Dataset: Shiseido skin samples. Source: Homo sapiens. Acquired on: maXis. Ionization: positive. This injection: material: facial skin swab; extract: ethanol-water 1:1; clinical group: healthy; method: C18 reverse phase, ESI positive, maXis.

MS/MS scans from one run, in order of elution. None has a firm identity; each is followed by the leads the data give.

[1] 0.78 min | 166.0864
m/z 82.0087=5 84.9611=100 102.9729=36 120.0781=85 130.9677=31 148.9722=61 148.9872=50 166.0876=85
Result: Tentative composition C9H12NO2+. Much of the strong signal is not assigned to this ion.

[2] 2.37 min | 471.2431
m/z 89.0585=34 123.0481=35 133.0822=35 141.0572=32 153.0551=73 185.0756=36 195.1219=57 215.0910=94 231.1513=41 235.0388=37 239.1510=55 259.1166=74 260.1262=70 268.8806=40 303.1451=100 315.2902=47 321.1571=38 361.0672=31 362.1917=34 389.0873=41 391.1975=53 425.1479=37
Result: Fragments with one fitting formula: 89.0585 C4H9O2+. Possible markers: 89.0585 (polyethylene glycol unit).

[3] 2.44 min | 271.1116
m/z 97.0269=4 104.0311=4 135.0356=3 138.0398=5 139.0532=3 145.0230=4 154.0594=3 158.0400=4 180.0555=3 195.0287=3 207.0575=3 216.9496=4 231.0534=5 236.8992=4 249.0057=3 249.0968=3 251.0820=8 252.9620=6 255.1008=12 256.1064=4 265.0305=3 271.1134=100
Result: Not annotated.

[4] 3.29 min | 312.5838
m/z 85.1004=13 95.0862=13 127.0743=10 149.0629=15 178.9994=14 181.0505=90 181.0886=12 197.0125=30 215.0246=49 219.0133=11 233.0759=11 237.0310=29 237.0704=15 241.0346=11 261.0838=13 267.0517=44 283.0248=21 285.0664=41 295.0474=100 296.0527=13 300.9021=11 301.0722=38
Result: Fragments with one fitting formula: 95.0862 C7H11+, 85.1004 C6H13+.

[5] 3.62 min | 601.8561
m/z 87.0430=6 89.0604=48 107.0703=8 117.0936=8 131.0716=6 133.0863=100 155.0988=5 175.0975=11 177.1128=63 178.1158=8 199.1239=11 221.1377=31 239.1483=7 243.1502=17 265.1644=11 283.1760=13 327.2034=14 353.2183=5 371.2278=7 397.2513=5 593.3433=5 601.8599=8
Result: Fragments with one fitting formula: 89.0604 C4H9O2+, 87.0430 C4H7O2+. Possible markers: 89.0604 (polyethylene glycol unit).

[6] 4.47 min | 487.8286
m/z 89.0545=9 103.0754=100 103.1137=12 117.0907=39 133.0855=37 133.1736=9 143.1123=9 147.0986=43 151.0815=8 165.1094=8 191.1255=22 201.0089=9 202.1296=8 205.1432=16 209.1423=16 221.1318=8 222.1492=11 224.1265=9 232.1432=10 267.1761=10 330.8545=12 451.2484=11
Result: Fragments with one fitting formula: 103.1137 C6H15O+.

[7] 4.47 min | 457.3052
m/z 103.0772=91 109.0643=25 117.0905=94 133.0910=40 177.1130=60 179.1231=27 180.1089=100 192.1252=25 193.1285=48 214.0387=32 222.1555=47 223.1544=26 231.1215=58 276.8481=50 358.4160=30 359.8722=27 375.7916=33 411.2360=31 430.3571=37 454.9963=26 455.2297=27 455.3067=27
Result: Tentative composition C21H45O10+. A better scan would help confirm this. Much of the strong signal is not assigned to this ion.

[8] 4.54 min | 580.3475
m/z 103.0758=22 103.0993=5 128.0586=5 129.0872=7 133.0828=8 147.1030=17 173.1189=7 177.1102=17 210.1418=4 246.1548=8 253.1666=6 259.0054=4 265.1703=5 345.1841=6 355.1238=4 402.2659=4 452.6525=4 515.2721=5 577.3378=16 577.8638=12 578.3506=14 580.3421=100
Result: Fragments with one fitting formula: 103.0993 C3H11N4+.

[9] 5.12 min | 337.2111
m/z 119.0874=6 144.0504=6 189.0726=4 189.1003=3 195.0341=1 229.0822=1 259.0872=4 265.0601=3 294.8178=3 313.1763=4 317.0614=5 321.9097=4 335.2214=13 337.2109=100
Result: The ion is C16H30N2NaO4+. This ion alone may not settle the call.

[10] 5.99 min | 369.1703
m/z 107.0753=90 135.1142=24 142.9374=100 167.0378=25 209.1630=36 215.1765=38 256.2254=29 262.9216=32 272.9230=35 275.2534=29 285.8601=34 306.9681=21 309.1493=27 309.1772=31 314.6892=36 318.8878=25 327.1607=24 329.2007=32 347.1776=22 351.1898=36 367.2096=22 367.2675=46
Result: Neutral losses: C2H2O to 327.1607, C2H4O2 to 309.1493.

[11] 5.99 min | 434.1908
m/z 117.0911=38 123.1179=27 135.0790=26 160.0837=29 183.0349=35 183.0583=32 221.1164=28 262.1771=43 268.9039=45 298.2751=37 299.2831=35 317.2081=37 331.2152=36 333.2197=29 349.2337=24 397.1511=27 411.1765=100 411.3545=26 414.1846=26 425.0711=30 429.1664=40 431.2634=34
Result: Neutral losses: HF to 414.1846. Fragments with one fitting formula: 123.1179 C9H15+.

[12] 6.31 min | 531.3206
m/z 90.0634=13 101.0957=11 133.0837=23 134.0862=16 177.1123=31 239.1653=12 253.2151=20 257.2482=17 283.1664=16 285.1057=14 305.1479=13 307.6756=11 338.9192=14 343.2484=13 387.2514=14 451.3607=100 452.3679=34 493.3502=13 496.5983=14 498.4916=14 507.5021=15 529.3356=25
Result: Tentative composition C24H51O10S+. This ion alone may not settle the call.

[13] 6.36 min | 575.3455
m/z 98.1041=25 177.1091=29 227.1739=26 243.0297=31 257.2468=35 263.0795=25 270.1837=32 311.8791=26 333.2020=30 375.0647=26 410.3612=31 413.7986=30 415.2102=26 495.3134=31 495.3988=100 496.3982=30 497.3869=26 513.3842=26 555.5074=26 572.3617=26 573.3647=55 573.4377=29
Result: Tentative composition C26H55O11S+. This ion alone may not settle the call. Much of the strong signal is not assigned to this ion.

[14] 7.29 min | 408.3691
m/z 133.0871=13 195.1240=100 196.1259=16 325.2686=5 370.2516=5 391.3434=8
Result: Tentatively 2-[2-[2-(2-tetradecoxyethoxy)ethoxy]ethoxy]ethanol, CCCCCCCCCCCCCCOCCOCCOCCOCCO or a related isomer (C22H46O5, [M+NH4]+). Class: Organooxygen compounds. (p = 0.50).
Ranked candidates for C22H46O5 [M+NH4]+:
  44% 2-[2-[2-(2-tetradecoxyethoxy)ethoxy]ethoxy]ethanol, CCCCCCCCCCCCCCOCCOCCOCCOCCO
  4% CCCCCCCCCCCCC(C)OCCOCCOCCOCCO (in silico)
  52% none of these
Fragment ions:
  195.1240 C8H19O5+
  391.3434 C22H47O5+ (NH3 lost)

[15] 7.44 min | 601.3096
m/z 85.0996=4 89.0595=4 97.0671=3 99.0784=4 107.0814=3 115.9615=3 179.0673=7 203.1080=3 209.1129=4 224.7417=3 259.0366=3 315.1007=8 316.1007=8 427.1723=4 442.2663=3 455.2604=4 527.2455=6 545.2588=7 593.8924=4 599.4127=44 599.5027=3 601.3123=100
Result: Fragments with one fitting formula: 89.0595 C4H9O2+, 85.0996 C6H13+.

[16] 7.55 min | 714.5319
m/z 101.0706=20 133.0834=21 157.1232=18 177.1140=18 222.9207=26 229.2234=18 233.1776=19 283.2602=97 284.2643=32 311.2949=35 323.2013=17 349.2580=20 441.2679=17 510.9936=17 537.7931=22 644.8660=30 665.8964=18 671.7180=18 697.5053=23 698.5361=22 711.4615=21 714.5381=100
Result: Neutral losses: NH3 to 697.5053. Fragments with one fitting formula: 101.0706 C4H9N2O+.

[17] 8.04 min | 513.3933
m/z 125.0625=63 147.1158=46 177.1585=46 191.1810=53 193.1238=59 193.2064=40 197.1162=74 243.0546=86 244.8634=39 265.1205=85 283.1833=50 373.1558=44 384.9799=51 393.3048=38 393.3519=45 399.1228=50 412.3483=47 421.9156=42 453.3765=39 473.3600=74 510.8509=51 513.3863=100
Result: Tentative composition C33H53O4+.

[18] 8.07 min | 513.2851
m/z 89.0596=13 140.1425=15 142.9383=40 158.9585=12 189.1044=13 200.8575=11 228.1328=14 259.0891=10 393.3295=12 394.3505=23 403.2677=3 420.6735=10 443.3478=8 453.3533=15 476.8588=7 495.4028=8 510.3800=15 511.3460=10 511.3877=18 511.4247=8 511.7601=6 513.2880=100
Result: Fragments with one fitting formula: 140.1425 C9H18N+, 89.0596 C4H9O2+. Possible markers: 89.0596 (polyethylene glycol unit).
